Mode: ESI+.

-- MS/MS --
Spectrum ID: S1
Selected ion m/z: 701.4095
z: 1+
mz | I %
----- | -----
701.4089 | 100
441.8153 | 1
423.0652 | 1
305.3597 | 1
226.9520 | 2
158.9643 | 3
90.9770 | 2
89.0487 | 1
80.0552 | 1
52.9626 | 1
Ion formula C42H63KO4P+; adduct and structure open. Another ion of the same compound would help confirm this. tR 39.6 min.

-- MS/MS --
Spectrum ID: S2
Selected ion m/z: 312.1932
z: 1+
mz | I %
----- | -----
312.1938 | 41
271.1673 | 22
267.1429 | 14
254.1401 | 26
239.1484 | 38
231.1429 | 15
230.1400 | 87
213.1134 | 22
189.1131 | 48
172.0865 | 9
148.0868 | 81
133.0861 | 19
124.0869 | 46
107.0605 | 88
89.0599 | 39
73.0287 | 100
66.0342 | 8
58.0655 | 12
Low-mass fragments fit 148.0868 C8H10N3+, 107.0605 C6H7N2+, 89.0599 C4H9O2+, 73.0287 C3H5O2+, 66.0342 C4H4N+, 58.0655 C3H8N+. tR 39.7 min.

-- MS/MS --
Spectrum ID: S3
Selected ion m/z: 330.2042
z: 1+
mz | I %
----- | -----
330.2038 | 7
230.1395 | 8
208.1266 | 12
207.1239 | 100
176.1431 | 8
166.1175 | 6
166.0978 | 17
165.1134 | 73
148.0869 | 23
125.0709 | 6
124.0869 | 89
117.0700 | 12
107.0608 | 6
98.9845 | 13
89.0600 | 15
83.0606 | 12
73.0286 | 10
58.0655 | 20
Low-mass fragments fit 117.0700 C9H9+, 89.0600 C4H9O2+, 83.0606 C4H7N2+, 73.0286 C3H5O2+, 58.0655 C3H8N+. tR 39.7 min.

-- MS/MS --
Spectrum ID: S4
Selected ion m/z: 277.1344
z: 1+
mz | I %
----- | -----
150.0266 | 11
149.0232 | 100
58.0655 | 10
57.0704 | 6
Low-mass fragments fit 58.0655 C3H8N+, 57.0704 C4H9+. tR 39.7 min.

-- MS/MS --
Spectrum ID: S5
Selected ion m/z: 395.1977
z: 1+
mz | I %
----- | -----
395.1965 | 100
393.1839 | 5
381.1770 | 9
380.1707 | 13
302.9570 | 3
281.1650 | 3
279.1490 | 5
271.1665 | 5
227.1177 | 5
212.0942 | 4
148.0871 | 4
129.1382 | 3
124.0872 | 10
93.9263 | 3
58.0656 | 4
Low-mass fragments fit 129.1382 C7H17N2+, 58.0656 C3H8N+. tR 39.7 min.

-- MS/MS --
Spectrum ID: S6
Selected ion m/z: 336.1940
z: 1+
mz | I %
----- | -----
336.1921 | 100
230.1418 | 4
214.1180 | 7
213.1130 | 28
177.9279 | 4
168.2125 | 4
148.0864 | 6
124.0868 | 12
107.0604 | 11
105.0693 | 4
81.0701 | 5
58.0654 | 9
Ion formula probably C18H22N7+. Estimated probability 0.60. tR 39.7 min.
Peaks:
- 58.0654: C3H8N+
- 81.0701: C6H9+
- 105.0693: C8H9+
- 107.0604: C6H7N2+
- 124.0868: C6H10N3+
- 148.0864: C8H10N3+ (C10H12N4 lost)
- 213.1130: C12H13N4+ (C6H9N3 lost)
- 336.1921: precursor

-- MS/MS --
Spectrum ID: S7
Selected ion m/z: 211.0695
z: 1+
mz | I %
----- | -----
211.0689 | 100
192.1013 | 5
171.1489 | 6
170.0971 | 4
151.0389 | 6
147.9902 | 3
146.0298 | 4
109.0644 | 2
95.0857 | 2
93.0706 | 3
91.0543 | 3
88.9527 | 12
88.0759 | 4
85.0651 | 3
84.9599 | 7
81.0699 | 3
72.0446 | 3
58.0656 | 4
Low-mass fragments fit 88.0759 C4H10NO+, 85.0651 C5H9O+, 81.0699 C6H9+, 72.0446 C3H6NO+, 58.0656 C3H8N+. tR 39.8 min.

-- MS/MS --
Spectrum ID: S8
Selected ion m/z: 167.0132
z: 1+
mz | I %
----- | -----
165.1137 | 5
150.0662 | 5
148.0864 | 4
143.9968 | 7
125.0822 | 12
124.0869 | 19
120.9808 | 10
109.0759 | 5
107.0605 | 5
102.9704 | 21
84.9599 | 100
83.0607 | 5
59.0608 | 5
Reads as inorganic or metal-containing ion. Estimated probability 0.80. tR 39.8 min.

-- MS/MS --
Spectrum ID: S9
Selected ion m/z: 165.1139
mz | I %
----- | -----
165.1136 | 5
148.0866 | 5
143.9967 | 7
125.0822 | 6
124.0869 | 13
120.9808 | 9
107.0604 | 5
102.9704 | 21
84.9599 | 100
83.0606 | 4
Ion formula probably C8H13N4+. Much of the strong signal is not assigned to this ion. tR 39.8 min.

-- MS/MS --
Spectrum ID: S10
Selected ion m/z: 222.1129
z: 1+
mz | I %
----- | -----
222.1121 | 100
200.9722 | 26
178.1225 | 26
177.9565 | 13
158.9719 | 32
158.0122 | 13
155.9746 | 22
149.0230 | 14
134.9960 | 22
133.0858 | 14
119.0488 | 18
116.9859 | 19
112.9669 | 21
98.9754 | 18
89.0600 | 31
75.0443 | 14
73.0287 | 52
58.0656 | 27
Likely formula C12H15NO3 ([M+H]+, ion C12H16NO3+). tR 39.8 min.

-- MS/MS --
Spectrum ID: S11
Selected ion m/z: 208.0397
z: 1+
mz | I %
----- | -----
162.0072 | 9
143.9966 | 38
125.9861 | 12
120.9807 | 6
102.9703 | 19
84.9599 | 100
Probably not a sample metabolite as such: calcium adduct ion, CaC7H10N3O2+. Estimated probability 0.80. tR 39.9 min.

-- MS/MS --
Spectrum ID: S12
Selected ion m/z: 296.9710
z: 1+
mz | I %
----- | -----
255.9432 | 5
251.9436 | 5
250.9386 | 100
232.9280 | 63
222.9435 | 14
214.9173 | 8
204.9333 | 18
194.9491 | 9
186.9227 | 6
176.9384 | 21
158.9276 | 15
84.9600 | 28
Reads as inorganic or metal-containing ion. Estimated probability 0.80. tR 39.9 min.

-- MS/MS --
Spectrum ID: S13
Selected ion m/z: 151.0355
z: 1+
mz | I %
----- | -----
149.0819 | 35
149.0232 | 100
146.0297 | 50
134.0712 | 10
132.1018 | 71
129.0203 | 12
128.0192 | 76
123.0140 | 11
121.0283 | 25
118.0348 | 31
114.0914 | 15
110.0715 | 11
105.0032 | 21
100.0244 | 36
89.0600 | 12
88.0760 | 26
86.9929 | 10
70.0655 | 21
Not annotated. tR 39.9 min.

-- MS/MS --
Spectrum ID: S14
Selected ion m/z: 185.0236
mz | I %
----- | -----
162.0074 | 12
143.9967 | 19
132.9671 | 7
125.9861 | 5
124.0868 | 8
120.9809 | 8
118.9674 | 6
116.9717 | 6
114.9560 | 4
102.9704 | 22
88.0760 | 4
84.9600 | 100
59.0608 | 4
Reads as inorganic or metal-containing ion. Estimated probability 0.80. tR 39.9 min.

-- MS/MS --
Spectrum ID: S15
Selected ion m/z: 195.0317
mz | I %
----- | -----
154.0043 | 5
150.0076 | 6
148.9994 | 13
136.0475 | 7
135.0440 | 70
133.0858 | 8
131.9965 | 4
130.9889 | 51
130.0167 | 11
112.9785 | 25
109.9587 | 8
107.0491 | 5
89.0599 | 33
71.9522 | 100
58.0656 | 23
Probably not a sample metabolite as such: calcium adduct ion, CaC6H9N3O2+. Estimated probability 0.60. tR 39.9 min.

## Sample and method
Organism: Mitragyna speciosa
Acquired on: Q Exactive Plus
Strain: red vein
Material: leaf
Method: positive mode, Q Exactive Plus
Project: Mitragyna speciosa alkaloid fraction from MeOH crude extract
